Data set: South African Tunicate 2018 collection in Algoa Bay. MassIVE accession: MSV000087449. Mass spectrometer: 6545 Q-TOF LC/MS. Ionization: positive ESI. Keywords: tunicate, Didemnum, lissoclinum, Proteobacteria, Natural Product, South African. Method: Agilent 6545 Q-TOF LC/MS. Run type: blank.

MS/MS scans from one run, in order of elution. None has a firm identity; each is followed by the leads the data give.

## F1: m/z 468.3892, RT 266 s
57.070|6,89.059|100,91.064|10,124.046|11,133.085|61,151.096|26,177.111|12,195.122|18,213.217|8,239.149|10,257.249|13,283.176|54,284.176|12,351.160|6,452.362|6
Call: [M+NH4]+ of C24H50O7; a weak lead is Hexaethylene glycol monododecyl ether, CCCCCCCCCCCCOCCOCCOCCOCCOCCOCCO or something close to it. Likely class: Organooxygen compounds. This scan alone may not settle the call.
Annotated peaks: 283.176 = C12H27O7+; 257.249 = C16H33O2+; 239.149 = C10H23O6+; 195.122 = C8H19O5+; 151.096 = C6H15O4+; 57.070 = C4H9+
Ranked candidates for C24H50O7 [M+NH4]+: 0.50 Hexaethylene glycol monododecyl ether, CCCCCCCCCCCCOCCOCCOCCOCCOCCOCCO; 0.50 something else

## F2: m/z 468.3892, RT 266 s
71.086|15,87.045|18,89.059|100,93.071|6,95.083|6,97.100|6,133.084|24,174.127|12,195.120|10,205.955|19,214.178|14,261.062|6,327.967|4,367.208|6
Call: Tentative composition C24H54NO7+.
Annotated peaks: 97.100 = C7H13+; 71.086 = C5H11+
Ranked candidates for C24H50O7 [M+NH4]+: 0.17 Hexaethylene glycol monododecyl ether, CCCCCCCCCCCCOCCOCCOCCOCCOCCOCCO; 0.83 something else

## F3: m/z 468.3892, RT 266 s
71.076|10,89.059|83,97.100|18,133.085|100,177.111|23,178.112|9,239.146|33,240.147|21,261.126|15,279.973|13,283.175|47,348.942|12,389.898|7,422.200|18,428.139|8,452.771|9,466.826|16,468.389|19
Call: Composition C24H54NO7+; not identified further. This scan alone may not settle the call.

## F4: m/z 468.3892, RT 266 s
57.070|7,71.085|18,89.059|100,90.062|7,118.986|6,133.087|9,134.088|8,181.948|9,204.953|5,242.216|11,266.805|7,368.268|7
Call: [M+NH4]+ of C24H50O7; a weak lead is Hexaethylene glycol monododecyl ether, CCCCCCCCCCCCOCCOCCOCCOCCOCCOCCO or something close to it. Likely class: Organooxygen compounds. This scan alone may not settle the call.
Annotated peaks: 71.085 = C5H11+; 57.070 = C4H9+
Ranked candidates for C24H50O7 [M+NH4]+: 0.50 Hexaethylene glycol monododecyl ether, CCCCCCCCCCCCOCCOCCOCCOCCOCCOCCO; 0.50 something else

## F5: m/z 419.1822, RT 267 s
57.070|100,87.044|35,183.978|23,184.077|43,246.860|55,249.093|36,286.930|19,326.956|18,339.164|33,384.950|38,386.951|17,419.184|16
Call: Small ions: 87.044 C4H7O2+, 57.070 C4H9+. Formula: undetermined. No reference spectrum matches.

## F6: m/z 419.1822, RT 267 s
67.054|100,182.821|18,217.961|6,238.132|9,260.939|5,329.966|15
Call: Tentative composition C24H28NaO5+. Another ion of the same compound would help confirm this.
Annotated peaks: 67.054 = C5H7+

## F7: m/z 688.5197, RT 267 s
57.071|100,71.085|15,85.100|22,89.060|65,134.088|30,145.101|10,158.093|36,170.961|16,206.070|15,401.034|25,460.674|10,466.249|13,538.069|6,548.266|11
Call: Likely formula C34H70O12 ([M+NH4]+, ion C34H74NO12+). This scan alone may not settle the call.
Annotated peaks: 145.101 = C11H13+; 89.060 = C4H9O2+; 71.085 = C5H11+; 57.071 = C4H9+
Ranked candidates for C34H70O12 [M+NH4]+: 0.31 CCCCCCCCCCCCOCCOCCOCCOCCOCCOCCOCCOCCOCCOCCOCCO; 0.05 CCCCCCCCOCCOCCOCCOCCOCCOCCOCCOCCOCCOCCOCCOCCCC; 0.04 CCCCCCCOCCOCCOCCOCCOCCOCCOCCOCCOCCOCCOCCOCCCCC; 0.04 CCCCCCOCCOCCOCCOCCOCCOCCOCCOCCOCCOCCOCCOCCCCCC; 0.03 CCCCCCCOCCOCCOCCOCCOCCOCCOCCOCCOCCOCCOCCOCC(C)CC; 0.53 something else

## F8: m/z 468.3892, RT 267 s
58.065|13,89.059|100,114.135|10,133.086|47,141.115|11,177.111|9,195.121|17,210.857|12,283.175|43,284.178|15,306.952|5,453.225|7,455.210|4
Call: Likely formula C24H50O7 ([M+NH4]+, ion C24H54NO7+).
Annotated peaks: 283.175 = C12H27O7+
Ranked candidates for C24H50O7 [M+NH4]+: 0.12 Hexaethylene glycol monododecyl ether, CCCCCCCCCCCCOCCOCCOCCOCCOCCOCCO; 0.06 CCCCCCCCCCC(C)OCCOCCOCCOCCOCCOCCO (in silico); 0.06 CCCCCCCC(CCCC)OCCOCCOCCOCCOCCOCCO; 0.03 CCCCCCCCCC(CC)OCCOCCOCCOCCOCCOCCO (in silico); 0.73 something else
